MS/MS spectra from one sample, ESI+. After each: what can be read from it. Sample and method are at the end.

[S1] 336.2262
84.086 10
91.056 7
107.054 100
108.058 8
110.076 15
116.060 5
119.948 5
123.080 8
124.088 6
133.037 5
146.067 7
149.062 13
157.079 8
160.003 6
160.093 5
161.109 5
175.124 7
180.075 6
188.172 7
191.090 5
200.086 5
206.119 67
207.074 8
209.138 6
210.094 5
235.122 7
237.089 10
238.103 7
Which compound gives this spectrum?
Composition C18H30N3O3+; not identified further. This scan alone may not settle the call. Some main peaks are unassigned, so the spectrum may be mixed. It comes off at 2.8 min.

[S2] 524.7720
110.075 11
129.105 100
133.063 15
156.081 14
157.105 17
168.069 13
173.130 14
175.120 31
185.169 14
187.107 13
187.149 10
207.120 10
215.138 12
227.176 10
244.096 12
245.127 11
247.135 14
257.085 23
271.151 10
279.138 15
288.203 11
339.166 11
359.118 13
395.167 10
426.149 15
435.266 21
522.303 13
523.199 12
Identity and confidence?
By mass alone: 156.081 C11H10N+. No formula scored well. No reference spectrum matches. It comes off at 3.5 min.

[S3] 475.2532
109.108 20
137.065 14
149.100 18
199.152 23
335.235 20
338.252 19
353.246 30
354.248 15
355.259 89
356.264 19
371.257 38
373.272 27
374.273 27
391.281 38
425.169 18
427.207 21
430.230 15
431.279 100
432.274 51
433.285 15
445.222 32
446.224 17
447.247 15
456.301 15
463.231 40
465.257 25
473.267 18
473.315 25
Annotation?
No formula scored well. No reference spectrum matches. It comes off at 5.1 min.

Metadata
Organism or sample type: Mus musculus
Mass spectrometer: maXis 4G
Study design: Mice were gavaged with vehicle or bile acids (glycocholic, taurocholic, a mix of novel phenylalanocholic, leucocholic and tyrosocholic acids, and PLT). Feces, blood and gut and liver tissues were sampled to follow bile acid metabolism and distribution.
This injection: time: time point 1; treatment: vehicle; material: feces; extract: methanol-water (7:3)
Study: Bile acids gavage experiment
